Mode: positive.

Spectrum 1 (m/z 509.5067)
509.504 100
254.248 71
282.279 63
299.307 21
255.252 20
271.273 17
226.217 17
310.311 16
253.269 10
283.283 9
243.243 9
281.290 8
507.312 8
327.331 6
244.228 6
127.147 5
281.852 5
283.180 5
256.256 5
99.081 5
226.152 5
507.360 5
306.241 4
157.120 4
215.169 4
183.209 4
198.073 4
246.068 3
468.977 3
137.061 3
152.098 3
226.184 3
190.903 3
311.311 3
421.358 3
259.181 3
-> Ion formula probably C32H65N2O2+. A better scan would help confirm this. tR 9.7 min.
Assigned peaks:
  127.147 = C9H19+
  226.217 = C14H28NO+
  243.243 = C14H31N2O+
  254.248 = C16H32NO+
  271.273 = C16H35N2O+
  282.279 = C18H36NO+
  310.311 = C20H40NO+
  509.504 = C32H65N2O2+ precursor

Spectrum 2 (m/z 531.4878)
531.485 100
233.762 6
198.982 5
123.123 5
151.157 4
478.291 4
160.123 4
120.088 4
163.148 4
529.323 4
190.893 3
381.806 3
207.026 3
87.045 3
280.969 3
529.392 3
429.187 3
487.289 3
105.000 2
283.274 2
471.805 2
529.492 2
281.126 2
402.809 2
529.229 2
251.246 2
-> Ion formula probably C32H64N2NaO2+. This ion alone may not settle the call. tR 9.7 min.

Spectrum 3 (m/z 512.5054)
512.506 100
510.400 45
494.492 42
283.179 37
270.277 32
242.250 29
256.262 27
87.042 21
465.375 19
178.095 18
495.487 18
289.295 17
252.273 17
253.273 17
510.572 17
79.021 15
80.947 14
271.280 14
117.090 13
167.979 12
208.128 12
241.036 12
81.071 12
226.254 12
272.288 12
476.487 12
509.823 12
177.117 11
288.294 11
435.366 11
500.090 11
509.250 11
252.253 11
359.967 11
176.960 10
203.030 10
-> Composition C32H66NO3+; not identified further. A better scan would help confirm this. Much of the strong signal is not assigned to this ion. tR 9.4 min.

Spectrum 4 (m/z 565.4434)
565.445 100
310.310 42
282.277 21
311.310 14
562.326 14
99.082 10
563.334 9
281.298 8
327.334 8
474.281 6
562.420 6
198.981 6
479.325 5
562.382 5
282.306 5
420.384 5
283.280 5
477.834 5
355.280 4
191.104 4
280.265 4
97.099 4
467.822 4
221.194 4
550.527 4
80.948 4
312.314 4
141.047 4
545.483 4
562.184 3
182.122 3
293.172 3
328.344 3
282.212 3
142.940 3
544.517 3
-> Ion formula probably C32H62NaO6+. This ion alone may not settle the call. tR 9.7 min.

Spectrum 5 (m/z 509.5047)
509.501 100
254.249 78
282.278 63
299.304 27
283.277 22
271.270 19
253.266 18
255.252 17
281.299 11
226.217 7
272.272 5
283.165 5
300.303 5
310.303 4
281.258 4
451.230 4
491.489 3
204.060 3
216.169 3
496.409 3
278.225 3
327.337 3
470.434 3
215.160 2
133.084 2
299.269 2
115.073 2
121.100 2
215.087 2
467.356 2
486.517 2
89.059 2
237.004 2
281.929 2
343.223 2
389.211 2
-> Ion formula probably C32H65N2O2+. A better scan would help confirm this. tR 9.7 min.
Assigned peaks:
  226.217 = C14H28NO+
  254.249 = C16H32NO+
  281.258 = C17H33N2O+
  282.278 = C18H36NO+
  299.304 = C18H39N2O+
  491.489 = C32H63N2O+
  509.501 = C32H65N2O2+ precursor
Chance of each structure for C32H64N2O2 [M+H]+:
  0.09 N-[2-(tetradecanoylamino)ethyl]hexadecanamide, CCCCCCCCCCCCCCCC(=O)NCCNC(=O)CCCCCCCCCCCCC
  0.03 N-[4-(tetradecanoylamino)butyl]tetradecanamide, CCCCCCCCCCCCCC(=O)NCCCCNC(=O)CCCCCCCCCCCCC
  0.88 something else

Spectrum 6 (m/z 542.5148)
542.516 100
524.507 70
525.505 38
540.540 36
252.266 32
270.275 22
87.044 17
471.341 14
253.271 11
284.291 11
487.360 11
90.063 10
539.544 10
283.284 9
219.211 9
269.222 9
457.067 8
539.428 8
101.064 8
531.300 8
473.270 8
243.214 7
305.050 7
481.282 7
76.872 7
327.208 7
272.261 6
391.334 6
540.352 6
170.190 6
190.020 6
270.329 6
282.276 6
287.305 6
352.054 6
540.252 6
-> Composition C33H68NO4+; not identified further. A better scan would help confirm this. tR 9.4 min.

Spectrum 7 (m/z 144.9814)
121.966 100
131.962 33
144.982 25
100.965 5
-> Ion formula probably C2H7ClO3P+. Much of the strong signal is not assigned to this ion. tR 9.7 min.

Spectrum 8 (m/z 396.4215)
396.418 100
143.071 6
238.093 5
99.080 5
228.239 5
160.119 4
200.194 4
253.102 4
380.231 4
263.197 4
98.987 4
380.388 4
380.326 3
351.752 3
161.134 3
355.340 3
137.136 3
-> Ion formula probably C26H54NO+. A better scan would help confirm this. tR 9.4 min.

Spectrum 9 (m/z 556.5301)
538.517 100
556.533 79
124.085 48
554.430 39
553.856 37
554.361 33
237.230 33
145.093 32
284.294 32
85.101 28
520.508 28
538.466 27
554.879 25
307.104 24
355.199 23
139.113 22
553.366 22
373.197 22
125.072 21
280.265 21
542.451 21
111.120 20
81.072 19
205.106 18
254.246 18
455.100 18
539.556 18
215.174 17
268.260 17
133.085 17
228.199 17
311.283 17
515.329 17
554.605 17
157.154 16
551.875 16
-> Neutral losses: H2O to 538.517, 2 H2O to 520.508. Fragments with one fitting formula: 125.072 C6H9N2O+, 85.101 C6H13+. No confident formula. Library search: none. tR 9.4 min.

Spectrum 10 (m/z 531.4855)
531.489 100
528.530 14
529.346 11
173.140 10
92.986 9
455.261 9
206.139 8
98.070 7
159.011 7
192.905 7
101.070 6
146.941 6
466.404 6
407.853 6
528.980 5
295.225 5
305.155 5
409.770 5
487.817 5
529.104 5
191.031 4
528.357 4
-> Ion formula probably C32H64N2NaO2+. This ion alone may not settle the call. tR 9.7 min.

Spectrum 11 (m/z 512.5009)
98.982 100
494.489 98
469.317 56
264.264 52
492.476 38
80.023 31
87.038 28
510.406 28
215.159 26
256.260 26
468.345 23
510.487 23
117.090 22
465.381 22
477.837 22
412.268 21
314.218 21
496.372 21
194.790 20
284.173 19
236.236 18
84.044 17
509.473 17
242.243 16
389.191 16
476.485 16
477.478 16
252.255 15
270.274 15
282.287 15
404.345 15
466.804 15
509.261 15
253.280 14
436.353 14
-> Ion formula probably C32H66NO3+. A better scan would help confirm this. Much of the strong signal is not assigned to this ion. tR 9.3 min.

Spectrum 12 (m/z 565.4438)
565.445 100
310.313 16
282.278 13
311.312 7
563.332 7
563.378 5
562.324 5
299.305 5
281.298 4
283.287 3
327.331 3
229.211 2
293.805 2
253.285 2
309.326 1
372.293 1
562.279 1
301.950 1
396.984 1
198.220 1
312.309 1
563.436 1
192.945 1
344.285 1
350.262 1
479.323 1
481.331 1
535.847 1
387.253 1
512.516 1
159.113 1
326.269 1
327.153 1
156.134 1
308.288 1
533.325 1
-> Ion formula probably C32H62NaO6+. This ion alone may not settle the call. tR 9.7 min.

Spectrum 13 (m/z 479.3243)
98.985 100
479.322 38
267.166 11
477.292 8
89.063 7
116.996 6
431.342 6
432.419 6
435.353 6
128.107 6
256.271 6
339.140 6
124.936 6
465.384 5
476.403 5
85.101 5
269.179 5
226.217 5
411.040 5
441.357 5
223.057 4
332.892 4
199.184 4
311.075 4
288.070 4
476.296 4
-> Fragments with one fitting formula: 128.107 C7H14NO+, 85.101 C6H13+. No confident formula. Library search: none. tR 9.6 min.

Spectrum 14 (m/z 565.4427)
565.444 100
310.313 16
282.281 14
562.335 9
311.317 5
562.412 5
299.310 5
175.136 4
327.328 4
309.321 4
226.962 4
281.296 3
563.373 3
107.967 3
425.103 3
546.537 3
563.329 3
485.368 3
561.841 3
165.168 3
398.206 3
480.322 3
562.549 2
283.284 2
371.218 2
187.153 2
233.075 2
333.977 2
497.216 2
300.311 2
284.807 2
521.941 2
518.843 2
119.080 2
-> Ion formula probably C32H62NaO6+. This ion alone may not settle the call. tR 9.7 min.

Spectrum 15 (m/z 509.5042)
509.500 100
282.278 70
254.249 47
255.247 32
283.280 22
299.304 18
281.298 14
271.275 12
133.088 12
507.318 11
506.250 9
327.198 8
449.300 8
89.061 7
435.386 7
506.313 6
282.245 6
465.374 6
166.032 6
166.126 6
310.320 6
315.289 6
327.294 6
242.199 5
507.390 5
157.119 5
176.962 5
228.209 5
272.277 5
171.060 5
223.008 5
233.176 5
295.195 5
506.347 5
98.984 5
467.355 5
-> Ion formula probably C32H65N2O2+. tR 9.7 min.

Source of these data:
Organism or sample type: Homo sapiens
Acquired on: maXis
Study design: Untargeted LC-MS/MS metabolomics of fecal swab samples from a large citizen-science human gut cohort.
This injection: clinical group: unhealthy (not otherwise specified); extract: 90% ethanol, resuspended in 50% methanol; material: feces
Project: AmericanGut3K dataset
